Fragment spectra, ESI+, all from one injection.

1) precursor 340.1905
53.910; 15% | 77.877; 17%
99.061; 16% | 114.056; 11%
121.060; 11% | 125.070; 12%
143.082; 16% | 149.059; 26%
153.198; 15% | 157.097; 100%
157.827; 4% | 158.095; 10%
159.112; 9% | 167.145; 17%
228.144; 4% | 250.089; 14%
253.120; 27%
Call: Peaks explained: 253.120 C12H17N2O4+, 157.097 C7H13N2O2+, 149.059 C9H9O2+, 143.082 C6H11N2O2+, 125.070 C6H9N2O+, 114.056 C5H8NO2+. [M+H]+ of C16H25N3O5, probably Xamoterol, O=C(NCCNCC(O)COc1ccc(O)cc1)N1CCOCC1. Estimated probability 0.71. RT = 2.7 min.
Possible structures for C16H25N3O5 [M+H]+ (probability): Xamoterol, O=C(NCCNCC(O)COc1ccc(O)cc1)N1CCOCC1: 71% | other: 29%

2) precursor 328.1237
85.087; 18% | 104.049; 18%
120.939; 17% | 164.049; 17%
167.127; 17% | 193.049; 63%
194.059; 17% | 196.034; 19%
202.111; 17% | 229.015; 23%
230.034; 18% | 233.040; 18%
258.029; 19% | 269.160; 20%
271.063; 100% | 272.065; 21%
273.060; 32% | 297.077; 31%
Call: Ion formula C18H19ClN3O+; adduct and structure open. Much of the strong signal is not assigned to this ion. RT = 3.5 min

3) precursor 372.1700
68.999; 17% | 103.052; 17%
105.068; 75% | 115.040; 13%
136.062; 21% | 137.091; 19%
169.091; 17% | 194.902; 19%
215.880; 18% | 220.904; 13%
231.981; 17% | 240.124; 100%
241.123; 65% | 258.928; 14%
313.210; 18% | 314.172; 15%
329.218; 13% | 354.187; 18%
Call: Assigned ions: 137.091 C4H13N2O3+, 105.068 C8H9+. [M+H]+ of C18H21N5O4; best candidate, uncertain: OCC1OC(n2cnc3c(NCCc4ccccc4)ncnc32)C(O)C1O. Class: Purine nucleosides. Estimated probability 0.52. RT = 3.6 min.
Possible structures for C18H21N5O4 [M+H]+ (probability): OCC1OC(n2cnc3c(NCCc4ccccc4)ncnc32)C(O)C1O: 52% | Metrifudil, Cc1ccccc1CNc1ncnc2c1ncn2C1OC(CO)C(O)C1O: 8% | OCC1OC(n2ncc3c(NCCc4ccccc4)ncnc32)C(O)C1O: 4% | other: 36%

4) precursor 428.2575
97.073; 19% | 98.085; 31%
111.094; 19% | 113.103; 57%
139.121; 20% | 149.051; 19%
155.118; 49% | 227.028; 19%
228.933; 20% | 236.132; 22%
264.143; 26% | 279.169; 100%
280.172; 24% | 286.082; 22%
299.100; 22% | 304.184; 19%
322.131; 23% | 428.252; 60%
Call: Fragment formulas: 279.169 C15H23N2O3+, 155.118 C8H15N2O+. [M+H]+ of C24H33N3O4; best candidate, uncertain: Ranolazine, COc1ccccc1OCC(O)CN1CCN(CC(=O)Nc2c(C)cccc2C)CC1. Class: Phenol ethers. Estimated probability 0.58. RT = 3.8 min.
Possible structures for C24H33N3O4 [M+H]+ (probability): Ranolazine, COc1ccccc1OCC(O)CN1CCN(CC(=O)Nc2c(C)cccc2C)CC1: 58% | COc1ccccc1OCC(O)CN1CCN(CC(=O)Nc2ccc(C)cc2C)CC1: 8% | other: 34%

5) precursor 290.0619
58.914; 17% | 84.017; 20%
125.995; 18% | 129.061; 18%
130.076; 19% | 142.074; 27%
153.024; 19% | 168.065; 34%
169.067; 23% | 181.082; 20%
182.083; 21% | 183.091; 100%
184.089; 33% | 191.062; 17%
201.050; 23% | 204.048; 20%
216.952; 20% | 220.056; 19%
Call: Fragment formulas: 204.048 C11H10NOS+, 183.091 C12H11N2+. Ion formula probably C13H12N3O3S+. RT = 3.8 min

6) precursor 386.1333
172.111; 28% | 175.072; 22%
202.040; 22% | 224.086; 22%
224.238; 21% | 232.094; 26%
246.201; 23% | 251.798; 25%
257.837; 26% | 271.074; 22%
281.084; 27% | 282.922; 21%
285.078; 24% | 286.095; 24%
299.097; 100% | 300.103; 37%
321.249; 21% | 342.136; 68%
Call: [M+H]+ of C20H17F2N3O3; best candidate, uncertain: Sarafloxacin, O=C(O)c1cn(-c2ccc(F)cc2)c2cc(N3CCNCC3)c(F)cc2c1=O. Class: Quinolines and derivatives. Estimated probability 0.58. RT = 4.0 min.
Possible structures for C20H17F2N3O3 [M+H]+ (probability): Sarafloxacin, O=C(O)c1cn(-c2ccc(F)cc2)c2cc(N3CCNCC3)c(F)cc2c1=O: 58% | other: 42%

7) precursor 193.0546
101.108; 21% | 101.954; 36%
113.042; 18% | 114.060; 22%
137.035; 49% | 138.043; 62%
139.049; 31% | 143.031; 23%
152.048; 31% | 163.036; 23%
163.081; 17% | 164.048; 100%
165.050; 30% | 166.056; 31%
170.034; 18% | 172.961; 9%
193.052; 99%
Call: Ion formula C10H10ClN2+; adduct and structure open. Possibly formed in the source. Much of the strong signal is not assigned to this ion. RT = 4.0 min

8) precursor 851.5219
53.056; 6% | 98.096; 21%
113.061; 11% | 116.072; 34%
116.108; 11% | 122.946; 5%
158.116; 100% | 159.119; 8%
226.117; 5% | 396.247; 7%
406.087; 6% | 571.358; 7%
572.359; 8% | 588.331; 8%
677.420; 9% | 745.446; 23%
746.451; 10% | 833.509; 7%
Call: [2M+Na]+ of C28H34N2O; best candidate, uncertain: 1-[2-(benzhydryloxy)ethyl]-4-(3-phenylpropyl)piperazine, c1ccc(CCCN2CCN(CCOC(c3ccccc3)c3ccccc3)CC2)cc1. This ion alone may not settle the call. Estimated probability 0.59. RT = 4.4 min

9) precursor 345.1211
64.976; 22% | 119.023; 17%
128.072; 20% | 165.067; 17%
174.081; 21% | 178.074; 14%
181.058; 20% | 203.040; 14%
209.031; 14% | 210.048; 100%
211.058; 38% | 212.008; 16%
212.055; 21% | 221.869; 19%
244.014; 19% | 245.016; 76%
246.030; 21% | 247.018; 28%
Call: Peaks explained: 245.016 C14H10ClS+, 211.058 C14H11S+, 203.040 C8H12ClN2S+. [M+H]+ of C19H21ClN2S; best candidate, uncertain: Clorotepine, CN1CCN(C2Cc3ccccc3Sc3ccc(Cl)cc32)CC1. Much of the strong signal is not assigned to this ion. RT = 4.5 min

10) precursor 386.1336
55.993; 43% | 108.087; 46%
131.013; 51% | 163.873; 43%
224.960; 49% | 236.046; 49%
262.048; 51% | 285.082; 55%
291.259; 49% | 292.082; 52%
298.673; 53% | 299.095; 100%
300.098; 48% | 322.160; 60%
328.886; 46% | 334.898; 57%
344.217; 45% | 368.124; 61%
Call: Best structure, with high confidence: Sarafloxacin, O=C(O)c1cn(-c2ccc(F)cc2)c2cc(N3CCNCC3)c(F)cc2c1=O (C20H17F2N3O3, [M+H]+). Much of the strong signal is not assigned to this ion. RT = 5.2 min

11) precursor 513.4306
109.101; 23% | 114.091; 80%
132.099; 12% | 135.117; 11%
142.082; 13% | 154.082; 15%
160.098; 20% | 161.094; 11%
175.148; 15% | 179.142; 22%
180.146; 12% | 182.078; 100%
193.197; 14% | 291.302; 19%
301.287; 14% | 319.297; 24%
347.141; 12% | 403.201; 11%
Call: Assigned ions: 179.142 C12H19O+, 160.098 C7H14NO3+, 114.091 C6H12NO+, 109.101 C8H13+. Ion formula probably C29H57N2O5+. Estimated probability 0.89. RT = 7.8 min

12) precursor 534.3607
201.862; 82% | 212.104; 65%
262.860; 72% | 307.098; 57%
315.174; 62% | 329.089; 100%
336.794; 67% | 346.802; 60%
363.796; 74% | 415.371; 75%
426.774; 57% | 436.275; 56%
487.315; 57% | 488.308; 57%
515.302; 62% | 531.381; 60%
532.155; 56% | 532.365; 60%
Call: Ion formula probably C29H53KNO5+. This ion alone may not settle the call. Much of the strong signal is not assigned to this ion. RT = 7.9 min

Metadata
Acquired on: maXis
Extract: methanol
Dose: 10 µM
Run type: standard
Study: NIH Pharmacologically Active Library
